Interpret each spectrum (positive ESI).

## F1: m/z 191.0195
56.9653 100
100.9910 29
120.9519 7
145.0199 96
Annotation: Tentative composition C6H7O7+. A better scan would help confirm this. Much of the strong signal is not assigned to this ion. Observed at 141 s.

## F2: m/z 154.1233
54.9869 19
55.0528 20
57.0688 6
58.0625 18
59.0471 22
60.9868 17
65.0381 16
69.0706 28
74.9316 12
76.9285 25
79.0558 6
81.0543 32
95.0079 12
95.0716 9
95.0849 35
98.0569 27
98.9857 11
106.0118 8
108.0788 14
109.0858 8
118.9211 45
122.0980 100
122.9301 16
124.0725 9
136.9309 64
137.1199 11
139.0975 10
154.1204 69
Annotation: No formula scored well. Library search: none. Observed at 153 s.

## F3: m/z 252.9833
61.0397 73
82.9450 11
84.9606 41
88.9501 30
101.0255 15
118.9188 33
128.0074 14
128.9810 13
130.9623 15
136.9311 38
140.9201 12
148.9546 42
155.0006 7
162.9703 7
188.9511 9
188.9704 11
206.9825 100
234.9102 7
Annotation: Likely inorganic or metal-containing ion. Confidence 0.65. Observed at 146 s.

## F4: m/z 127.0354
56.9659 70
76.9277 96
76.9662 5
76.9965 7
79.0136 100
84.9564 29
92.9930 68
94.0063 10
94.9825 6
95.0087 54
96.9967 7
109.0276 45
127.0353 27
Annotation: Probably not a sample metabolite as such: magnesium adduct ion, MgC3H7N2O2+. A better scan would help confirm this. Confidence 0.69. Observed at 151 s.

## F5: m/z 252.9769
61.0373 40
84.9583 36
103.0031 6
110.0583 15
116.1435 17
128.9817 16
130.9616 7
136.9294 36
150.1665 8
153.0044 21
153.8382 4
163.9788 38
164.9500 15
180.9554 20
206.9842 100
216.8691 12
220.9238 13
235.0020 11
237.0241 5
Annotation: Likely inorganic or metal-containing ion. Confidence 0.65. Observed at 148 s.

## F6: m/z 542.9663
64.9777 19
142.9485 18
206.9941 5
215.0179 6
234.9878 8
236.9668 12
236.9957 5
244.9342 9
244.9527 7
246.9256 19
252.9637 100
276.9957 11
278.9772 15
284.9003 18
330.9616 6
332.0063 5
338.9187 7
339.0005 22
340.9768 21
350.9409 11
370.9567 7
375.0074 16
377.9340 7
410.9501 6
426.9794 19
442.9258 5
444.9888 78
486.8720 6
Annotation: Likely inorganic or metal-containing ion. Confidence 0.65. Observed at 146 s.

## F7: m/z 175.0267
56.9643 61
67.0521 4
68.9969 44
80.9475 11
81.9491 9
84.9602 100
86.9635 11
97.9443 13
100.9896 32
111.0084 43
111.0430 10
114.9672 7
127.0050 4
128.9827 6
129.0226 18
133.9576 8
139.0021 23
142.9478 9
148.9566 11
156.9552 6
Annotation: Likely inorganic or metal-containing ion. Confidence 0.80. Observed at 154 s.

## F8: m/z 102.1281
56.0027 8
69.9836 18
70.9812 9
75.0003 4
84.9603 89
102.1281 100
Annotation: Tentative composition C6H16N+. The call may need more than this one scan. Observed at 158 s.

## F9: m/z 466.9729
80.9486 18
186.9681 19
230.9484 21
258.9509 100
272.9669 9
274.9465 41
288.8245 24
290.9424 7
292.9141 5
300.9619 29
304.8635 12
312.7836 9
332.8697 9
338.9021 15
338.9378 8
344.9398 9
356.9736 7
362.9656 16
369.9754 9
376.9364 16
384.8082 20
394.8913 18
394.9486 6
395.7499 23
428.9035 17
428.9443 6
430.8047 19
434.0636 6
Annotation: Likely inorganic or metal-containing ion. Confidence 0.65. Observed at 151 s.

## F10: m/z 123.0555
75.0040 5
78.0340 13 C5H4N+ (CH3NO lost)
80.0498 65 C5H6N+ (HNCO lost)
90.9032 3
96.0442 4 C5H6NO+ (HCN lost)
106.0293 7 C6H4NO+ (NH3 lost)
123.0556 100 C6H7N2O+ (precursor)
Annotation: [M+H]+ of C6H6N2O, probably Nicotinamide, NC(=O)c1cccnc1. Likely class: Pyridines and derivatives. Confidence 0.88. Observed at 147 s.
Ranked candidates for C6H6N2O [M+H]+: 0.88 Nicotinamide, NC(=O)c1cccnc1; 0.12 something else

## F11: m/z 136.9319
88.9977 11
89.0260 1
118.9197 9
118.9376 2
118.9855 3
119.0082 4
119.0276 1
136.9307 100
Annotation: Likely inorganic or metal-containing ion. Confidence 0.80. Observed at 156 s.

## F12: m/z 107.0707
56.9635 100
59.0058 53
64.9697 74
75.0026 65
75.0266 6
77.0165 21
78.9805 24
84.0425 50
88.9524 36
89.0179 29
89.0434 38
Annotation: C4H11O3+; most likely C4H10O3 as [M+H]+. No structure assigned. Much of the strong signal is not assigned to this ion. Observed at 145 s.

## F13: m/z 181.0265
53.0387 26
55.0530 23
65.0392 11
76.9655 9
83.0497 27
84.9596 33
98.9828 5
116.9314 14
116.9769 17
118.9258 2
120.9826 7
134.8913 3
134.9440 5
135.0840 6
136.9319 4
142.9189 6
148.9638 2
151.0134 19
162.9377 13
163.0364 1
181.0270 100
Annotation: Tentative composition C5H10O5P+. The call may need more than this one scan. Observed at 160 s.

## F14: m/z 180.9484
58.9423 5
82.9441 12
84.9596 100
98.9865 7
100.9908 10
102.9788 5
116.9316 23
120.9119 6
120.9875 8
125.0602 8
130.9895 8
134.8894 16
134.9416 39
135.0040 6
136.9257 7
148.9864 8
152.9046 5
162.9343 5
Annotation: Likely inorganic or metal-containing ion. Confidence 0.80. Observed at 156 s.

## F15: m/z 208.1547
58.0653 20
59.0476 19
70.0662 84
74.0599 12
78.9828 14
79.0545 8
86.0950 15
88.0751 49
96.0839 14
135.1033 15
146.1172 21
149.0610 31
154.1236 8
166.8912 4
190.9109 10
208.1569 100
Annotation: No formula scored well. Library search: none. Observed at 157 s.

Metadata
Species: Mus musculus
Instrument: 6545 Q-TOF LC/MS
Treatment: ARDS, sham treatment
Health: ARDS
Extract: chloroform-methanol-water (1:3:1)
Latitude and longitude as deposited: 40.00 N, 83.02 W
Material: bronchoalveolar lavage fluid
Dataset: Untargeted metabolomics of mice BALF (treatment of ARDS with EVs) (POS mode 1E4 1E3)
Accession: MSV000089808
